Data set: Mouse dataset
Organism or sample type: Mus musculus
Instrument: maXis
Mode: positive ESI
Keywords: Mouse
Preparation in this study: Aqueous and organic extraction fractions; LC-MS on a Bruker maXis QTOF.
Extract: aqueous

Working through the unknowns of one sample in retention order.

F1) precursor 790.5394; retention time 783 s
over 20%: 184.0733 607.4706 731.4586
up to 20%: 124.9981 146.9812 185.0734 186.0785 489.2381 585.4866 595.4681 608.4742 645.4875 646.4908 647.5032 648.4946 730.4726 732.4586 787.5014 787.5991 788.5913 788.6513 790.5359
Tentative composition C45H77NO8P+.
Assigned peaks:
- 790.5359 precursor
- 732.4586 C41H67NO8P+ (C4H10 lost)
- 731.4586 C42H68O8P+ (C3H9N lost)
- 607.4706 C40H63O4+
- 585.4866 C38H65O4+

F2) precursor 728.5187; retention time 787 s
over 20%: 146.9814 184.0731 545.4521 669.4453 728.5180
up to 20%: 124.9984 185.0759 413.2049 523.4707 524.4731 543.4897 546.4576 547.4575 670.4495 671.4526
Tentative composition C38H76NNaO8P+. Confidence 0.75.
Assigned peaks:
- 728.5180 precursor
- 669.4453 C35H67NaO8P+ (C3H9N lost)
- 523.4707 C33H63O4+
- 146.9814 C2H5NaO4P+

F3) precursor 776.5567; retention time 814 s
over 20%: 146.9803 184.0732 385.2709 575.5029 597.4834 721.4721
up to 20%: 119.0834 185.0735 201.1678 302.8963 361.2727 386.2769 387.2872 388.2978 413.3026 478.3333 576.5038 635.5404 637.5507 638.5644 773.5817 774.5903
Tentative composition C45H79NO7P+. Class: Glycerophospholipids. Confidence 0.66.
Assigned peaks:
- 637.5507 C43H73O3+
- 635.5404 C43H71O3+
- 387.2872 C25H39O3+
- 361.2727 C23H37O3+

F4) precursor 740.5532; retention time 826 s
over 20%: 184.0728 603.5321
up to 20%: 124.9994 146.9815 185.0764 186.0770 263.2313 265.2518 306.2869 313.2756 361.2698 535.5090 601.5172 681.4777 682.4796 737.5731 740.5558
A weak lead: PC O-34:4, C42H78NO7P, [M+H]+. This scan alone may not settle the call. Confidence 0.64.
Assigned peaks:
- 740.5558 precursor
- 681.4777 C39H70O7P+ (C3H9N lost)
- 603.5321 C39H71O4+
- 601.5172 C39H69O4+
- 124.9994 C2H6O4P+

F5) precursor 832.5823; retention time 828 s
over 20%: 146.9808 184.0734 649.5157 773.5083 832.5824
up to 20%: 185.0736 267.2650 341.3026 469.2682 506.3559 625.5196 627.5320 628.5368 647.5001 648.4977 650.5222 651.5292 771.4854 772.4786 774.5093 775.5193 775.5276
Tentative composition C46H84NNaO8P+. Class: Glycerophospholipids. Confidence 0.61.
Assigned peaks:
- 832.5824 precursor
- 775.5193 C43H77NaO8P+ (C3H7N lost)
- 773.5083 C43H75NaO8P+ (C3H9N lost)
- 146.9808 C2H5NaO4P+

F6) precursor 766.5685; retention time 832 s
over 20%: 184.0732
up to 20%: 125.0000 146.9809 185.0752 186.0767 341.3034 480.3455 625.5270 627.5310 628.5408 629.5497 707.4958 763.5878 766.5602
Tentative composition C44H81NO7P+. Class: Glycerophospholipids. Confidence 0.87.
Assigned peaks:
- 629.5497 C41H73O4+
- 627.5310 C41H71O4+
- 341.3034 C21H41O3+

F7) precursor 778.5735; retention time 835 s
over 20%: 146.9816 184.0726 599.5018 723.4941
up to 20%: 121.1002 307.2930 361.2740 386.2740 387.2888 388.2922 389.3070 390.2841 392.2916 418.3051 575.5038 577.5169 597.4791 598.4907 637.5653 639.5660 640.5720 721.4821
Tentative composition C45H81NO7P+. Confidence 0.76.
Assigned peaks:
- 639.5660 C43H75O3+
- 637.5653 C40H78O3P+
- 599.5018 C39H67O4+
- 598.4907 C35H69NO4P+
- 577.5169 C37H69O4+
- 418.3051 C22H45NO4P+
- 387.2888 C25H39O3+
- 121.1002 C9H13+

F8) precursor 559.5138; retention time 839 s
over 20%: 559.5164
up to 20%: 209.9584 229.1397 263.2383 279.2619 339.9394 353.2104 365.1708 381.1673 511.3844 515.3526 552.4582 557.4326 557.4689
Tentative composition C34H68N2NaO2+. This ion alone may not settle the call.

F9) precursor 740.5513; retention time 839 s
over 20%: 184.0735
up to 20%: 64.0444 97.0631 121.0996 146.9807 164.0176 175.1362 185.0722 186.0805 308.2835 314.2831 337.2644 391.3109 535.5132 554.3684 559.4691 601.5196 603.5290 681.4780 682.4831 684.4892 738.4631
Tentative composition C40H80NNaO7P+. This ion alone may not settle the call. Confidence 0.59.
Assigned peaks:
- 684.4892 C36H72NNaO7P+ (C4H8 lost)
- 681.4780 C37H71NaO7P+ (C3H9N lost)
- 601.5196 C39H69O4+
- 314.2831 C22H36N+
- 146.9807 C2H5NaO4P+
- 121.0996 C9H13+

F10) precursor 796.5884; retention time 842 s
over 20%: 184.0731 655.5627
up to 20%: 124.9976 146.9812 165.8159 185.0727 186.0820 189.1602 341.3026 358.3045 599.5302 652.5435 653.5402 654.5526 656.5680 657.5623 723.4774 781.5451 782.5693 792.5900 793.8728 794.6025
Tentative composition C45H83NO8P+. Class: Glycerophospholipids. This scan alone may not settle the call. Confidence 0.90.
Assigned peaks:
- 782.5693 C44H81NO8P+ (CH2 lost)
- 655.5627 C43H75O4+
- 654.5526 C39H77NO4P+

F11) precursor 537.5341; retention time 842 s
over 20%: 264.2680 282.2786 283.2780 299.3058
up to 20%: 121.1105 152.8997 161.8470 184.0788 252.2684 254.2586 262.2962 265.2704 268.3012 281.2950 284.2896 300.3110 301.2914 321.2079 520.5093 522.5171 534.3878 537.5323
Tentative composition C34H69N2O2+. Confidence 0.63.
Assigned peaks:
- 537.5323 precursor
- 520.5093 C34H66NO2+ (NH3 lost)
- 299.3058 C18H39N2O+
- 282.2786 C18H36NO+
- 281.2950 C18H37N2+
- 264.2680 C18H34N+
- 252.2684 C17H34N+
Possible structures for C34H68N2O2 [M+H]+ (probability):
- 0.32 N-[2-(hexadecanoylamino)ethyl]hexadecanamide, CCCCCCCCCCCCCCCC(=O)NCCNC(=O)CCCCCCCCCCCCCCC
- 0.04 N-(2-aminoethyl)-N-hexadecanoylhexadecanamide, CCCCCCCCCCCCCCCC(=O)N(CCN)C(=O)CCCCCCCCCCCCCCC
- 0.64 something else

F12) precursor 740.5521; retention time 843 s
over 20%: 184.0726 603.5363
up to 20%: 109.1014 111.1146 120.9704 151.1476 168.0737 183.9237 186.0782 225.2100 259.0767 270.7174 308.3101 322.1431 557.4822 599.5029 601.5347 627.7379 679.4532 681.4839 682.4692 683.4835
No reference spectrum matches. No confident formula. Fragments with one fitting formula: 151.1476 C11H19+, 109.1014 C8H13+.

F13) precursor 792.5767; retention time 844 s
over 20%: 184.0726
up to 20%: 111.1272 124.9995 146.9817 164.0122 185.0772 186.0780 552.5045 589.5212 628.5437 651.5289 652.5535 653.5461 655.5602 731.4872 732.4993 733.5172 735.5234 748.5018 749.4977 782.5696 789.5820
Probably PC 34:1;O2, C42H82NO10P, as [M+H]+. This scan alone may not settle the call. Confidence 0.71.
Assigned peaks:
- 653.5461 C36H78O7P+
- 651.5289 C36H76O7P+
- 628.5437 C37H74NO6+
- 124.9995 C2H6O4P+

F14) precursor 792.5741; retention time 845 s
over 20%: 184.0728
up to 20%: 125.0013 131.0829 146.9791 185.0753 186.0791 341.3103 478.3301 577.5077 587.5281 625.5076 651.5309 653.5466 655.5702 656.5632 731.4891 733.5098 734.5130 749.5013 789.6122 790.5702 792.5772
Probably PC 34:1;O2, C42H82NO10P, as [M+H]+. Confidence 0.76.
Assigned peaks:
- 653.5466 C36H78O7P+
- 651.5309 C36H76O7P+
- 146.9791 C3HNO6+•

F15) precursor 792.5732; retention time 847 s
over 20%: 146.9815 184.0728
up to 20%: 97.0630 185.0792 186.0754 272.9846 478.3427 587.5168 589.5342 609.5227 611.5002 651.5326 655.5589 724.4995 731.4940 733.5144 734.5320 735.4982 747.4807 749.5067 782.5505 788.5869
Tentative composition C42H83NO10P+. Confidence 0.60.
Assigned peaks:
- 734.5320 C39H77NO9P+ (C3H6O lost)
- 609.5227 C41H69O3+
- 589.5342 C35H73O6+
- 587.5168 C35H72O4P+
- 185.0792 C9H13O4+
